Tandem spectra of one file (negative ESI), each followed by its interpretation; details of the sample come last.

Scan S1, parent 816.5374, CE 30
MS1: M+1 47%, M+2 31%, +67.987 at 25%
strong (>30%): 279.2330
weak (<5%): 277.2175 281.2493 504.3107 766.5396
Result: Tentative composition C44H80ClNO8P-. RT = 10.7 min.
Fragment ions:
m/z 279.2330 C18H31O2-
m/z 277.2175 C18H29O2-

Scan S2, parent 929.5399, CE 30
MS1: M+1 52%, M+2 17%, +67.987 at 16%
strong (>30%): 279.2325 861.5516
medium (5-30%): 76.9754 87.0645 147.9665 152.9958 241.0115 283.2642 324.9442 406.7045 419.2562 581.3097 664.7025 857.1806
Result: Tentatively the lipid PI 36:2 (C45H83O13P, [M-H+HCOONa]-). This ion alone may not settle the call. RT = 10.7 min.
Fragment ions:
m/z 283.2642 C18H35O2-

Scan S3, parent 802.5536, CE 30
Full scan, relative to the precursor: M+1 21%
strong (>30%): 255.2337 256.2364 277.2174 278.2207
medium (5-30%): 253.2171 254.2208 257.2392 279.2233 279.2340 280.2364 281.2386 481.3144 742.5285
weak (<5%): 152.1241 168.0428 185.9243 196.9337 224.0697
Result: Ion formula C43H79NO10P-; adduct and structure open. What was isolated is the M+2 isotope of that ion. RT = 10.7 min

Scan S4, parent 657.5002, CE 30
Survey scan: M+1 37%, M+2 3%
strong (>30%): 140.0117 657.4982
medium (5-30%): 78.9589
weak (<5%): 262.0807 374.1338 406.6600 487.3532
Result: Probably PE-Cer 34:2;O2, C36H71N2O6P, as [M-H]-. RT = 10.6 min.
Fragment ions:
m/z 657.4982 precursor
m/z 140.0117 C2H7NO4P-
m/z 78.9589 O3P-

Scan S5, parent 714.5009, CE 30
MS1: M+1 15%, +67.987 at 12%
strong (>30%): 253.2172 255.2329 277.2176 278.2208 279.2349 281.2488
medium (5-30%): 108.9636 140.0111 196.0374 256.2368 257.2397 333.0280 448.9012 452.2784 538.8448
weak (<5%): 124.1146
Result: Tentative composition C39H71NO8P-. Class: Glycerophospholipids. What was isolated is the M+2 isotope of that ion. RT = 10.8 min

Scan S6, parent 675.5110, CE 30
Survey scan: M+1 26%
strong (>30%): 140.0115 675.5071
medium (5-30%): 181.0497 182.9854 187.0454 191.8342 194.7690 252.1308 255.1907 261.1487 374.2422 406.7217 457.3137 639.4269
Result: Tentative composition C36H72N2O7P-. This scan alone may not settle the call. RT = 10.6 min.
Fragment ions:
m/z 675.5071 precursor
m/z 261.1487 C16H21O3-
m/z 182.9854 C7H4O4P-
m/z 181.0497 C9H9O4-
m/z 140.0115 C2H7NO4P-

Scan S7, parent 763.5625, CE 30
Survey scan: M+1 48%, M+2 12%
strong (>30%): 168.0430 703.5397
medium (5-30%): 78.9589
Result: C40H80N2O9P-; most likely C39H79N2O7P as [M+HCOO]-. No structure assigned. RT = 10.7 min.
Fragment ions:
m/z 703.5397 C38H76N2O7P- (C2H4O2 lost)
m/z 168.0430 C4H11NO4P-
m/z 78.9589 O3P-

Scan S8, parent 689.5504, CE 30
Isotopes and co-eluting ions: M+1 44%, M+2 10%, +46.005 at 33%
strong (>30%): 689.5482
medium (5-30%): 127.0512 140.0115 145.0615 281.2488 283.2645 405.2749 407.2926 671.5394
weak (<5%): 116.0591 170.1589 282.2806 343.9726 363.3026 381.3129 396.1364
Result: Tentative composition C41H73N2O6-. RT = 10.6 min.
Fragment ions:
m/z 689.5482 precursor
m/z 671.5394 C41H71N2O5- (H2O lost)
m/z 407.2926 C23H39N2O4-
m/z 405.2749 C23H37N2O4-
m/z 381.3129 C22H41N2O3-
m/z 363.3026 C22H39N2O2-
m/z 283.2645 C18H35O2-
m/z 282.2806 C18H36NO-
m/z 281.2488 C18H33O2-
m/z 145.0615 C5H9N2O3-
m/z 140.0115 C6H4O4-•
m/z 127.0512 C5H7N2O2-

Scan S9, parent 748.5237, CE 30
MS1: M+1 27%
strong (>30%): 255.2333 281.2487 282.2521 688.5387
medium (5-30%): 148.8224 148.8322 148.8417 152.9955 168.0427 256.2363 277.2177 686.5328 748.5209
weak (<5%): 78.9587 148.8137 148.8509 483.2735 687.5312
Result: Ion formula C40H76O10P-; adduct and structure open. What was isolated is the M+1 isotope of that ion. RT = 10.7 min

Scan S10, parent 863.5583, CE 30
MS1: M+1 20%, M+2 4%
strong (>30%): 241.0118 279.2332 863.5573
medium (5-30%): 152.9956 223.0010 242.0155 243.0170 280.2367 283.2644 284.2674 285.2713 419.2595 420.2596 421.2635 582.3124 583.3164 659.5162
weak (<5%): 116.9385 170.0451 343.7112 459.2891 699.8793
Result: Probably PI 36:2, C45H83O13P, as [M-H]-. What was isolated is the M+2 isotope of that ion. RT = 10.8 min

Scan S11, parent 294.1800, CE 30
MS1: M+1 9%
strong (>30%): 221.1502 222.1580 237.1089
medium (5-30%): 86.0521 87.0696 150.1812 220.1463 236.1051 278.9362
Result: Ion formula C17H25O4-; adduct and structure open. What was isolated is the M+1 isotope of that ion. RT = 10.7 min

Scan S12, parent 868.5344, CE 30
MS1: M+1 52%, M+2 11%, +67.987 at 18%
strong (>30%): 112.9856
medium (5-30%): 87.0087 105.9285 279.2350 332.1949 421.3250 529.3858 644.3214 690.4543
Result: Tentative composition C46H79NO12P-. This scan alone may not settle the call. Some main peaks are unassigned, so the spectrum may be mixed. RT = 10.7 min

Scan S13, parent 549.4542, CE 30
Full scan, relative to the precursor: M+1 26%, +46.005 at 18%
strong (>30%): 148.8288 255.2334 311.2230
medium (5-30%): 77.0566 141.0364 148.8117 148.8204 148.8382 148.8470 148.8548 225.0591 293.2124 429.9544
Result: Tentative composition C34H61O5-. This ion alone may not settle the call. RT = 10.7 min.
Fragment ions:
m/z 311.2230 C18H31O4-
m/z 293.2124 C18H29O3-
m/z 255.2334 C16H31O2-

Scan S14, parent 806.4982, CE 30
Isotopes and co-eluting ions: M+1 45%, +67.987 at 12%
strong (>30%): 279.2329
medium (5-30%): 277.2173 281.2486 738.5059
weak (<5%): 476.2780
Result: Tentatively the lipid PE 36:4 (C41H74NO8P, [M-H+HCOONa]-). This ion alone may not settle the call. RT = 10.7 min.
Fragment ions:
m/z 281.2486 C18H33O2-
m/z 279.2329 C18H31O2-
m/z 277.2173 C18H29O2-

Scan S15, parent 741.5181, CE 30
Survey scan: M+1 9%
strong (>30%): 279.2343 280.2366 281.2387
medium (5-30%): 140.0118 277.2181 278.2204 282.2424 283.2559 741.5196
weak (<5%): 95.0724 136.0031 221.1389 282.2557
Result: Tentative composition C38H75N2NaO8P-. This ion alone may not settle the call. RT = 10.6 min.
Fragment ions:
m/z 741.5196 precursor
m/z 279.2343 C18H31O2-
m/z 277.2181 C18H29O2-

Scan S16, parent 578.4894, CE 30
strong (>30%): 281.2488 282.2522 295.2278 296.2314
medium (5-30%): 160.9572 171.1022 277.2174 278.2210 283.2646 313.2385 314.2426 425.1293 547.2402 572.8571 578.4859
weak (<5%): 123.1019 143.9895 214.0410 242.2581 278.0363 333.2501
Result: Ion formula C36H65O5-; adduct and structure open. Class: Fatty Acyls. What was isolated is the M+1 isotope of that ion. RT = 10.7 min

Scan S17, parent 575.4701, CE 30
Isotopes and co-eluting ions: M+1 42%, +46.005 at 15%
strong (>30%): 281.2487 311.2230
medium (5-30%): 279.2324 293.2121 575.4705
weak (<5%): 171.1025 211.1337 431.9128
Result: Tentative composition C36H63O5-. RT = 10.7 min.
Fragment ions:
m/z 575.4705 precursor
m/z 311.2230 C18H31O4-
m/z 293.2121 C18H29O3-
m/z 281.2487 C18H33O2-
m/z 279.2324 C18H31O2-
m/z 171.1025 C9H15O3-

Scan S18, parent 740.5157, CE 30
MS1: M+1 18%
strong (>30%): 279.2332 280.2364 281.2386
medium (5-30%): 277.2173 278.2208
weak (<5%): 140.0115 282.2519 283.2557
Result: Tentative composition C41H73NO8P-. What was isolated is the M+2 isotope of that ion. RT = 10.8 min

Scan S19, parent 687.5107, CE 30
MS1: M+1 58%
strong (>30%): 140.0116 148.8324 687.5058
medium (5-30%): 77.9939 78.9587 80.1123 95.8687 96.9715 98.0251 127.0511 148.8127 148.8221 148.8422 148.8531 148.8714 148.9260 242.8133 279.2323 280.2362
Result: Tentatively the lipid PE-Cer 35:2;O3 (C37H73N2O7P, [M-H]-). RT = 10.7 min

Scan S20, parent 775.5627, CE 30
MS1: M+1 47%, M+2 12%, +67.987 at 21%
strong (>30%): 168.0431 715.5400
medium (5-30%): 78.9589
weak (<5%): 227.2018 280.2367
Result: Probably SM 35:2;O3, C40H79N2O7P, as [M+HCOO]-. RT = 10.7 min.
Fragment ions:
m/z 715.5400 C39H76N2O7P- (C2H4O2 lost)
m/z 227.2018 C14H27O2-
m/z 168.0431 C4H11NO4P-
m/z 78.9589 O3P-

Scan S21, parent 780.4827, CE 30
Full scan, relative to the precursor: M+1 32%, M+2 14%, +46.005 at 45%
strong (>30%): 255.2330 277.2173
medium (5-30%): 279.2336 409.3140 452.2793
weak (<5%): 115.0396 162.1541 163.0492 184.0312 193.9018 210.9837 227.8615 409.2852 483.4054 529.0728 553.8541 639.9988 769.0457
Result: Tentative composition C42H71NO10P-. This scan alone may not settle the call. RT = 10.7 min.
Fragment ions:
m/z 409.3140 C28H41O2-
m/z 409.2852 C24H42O3P-
m/z 279.2336 C18H31O2-
m/z 277.2173 C18H29O2-
m/z 255.2330 C16H31O2-

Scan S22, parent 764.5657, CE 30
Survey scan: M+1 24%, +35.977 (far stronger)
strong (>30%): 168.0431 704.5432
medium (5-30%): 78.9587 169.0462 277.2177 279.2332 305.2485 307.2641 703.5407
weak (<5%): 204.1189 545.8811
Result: Probably SM 34:1;O3, C39H79N2O7P, as [M+HCOO]-. What was isolated is the M+1 isotope of that ion. RT = 10.7 min

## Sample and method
Organism or sample type: Helicoverpa armigera
Instrument: Thermo Fusion Tribrid Orbitrap
Medium: artificial diet
Material: whole larvae
Treatment: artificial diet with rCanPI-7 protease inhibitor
Time: late response (48 h)
Method: negative mode
Sample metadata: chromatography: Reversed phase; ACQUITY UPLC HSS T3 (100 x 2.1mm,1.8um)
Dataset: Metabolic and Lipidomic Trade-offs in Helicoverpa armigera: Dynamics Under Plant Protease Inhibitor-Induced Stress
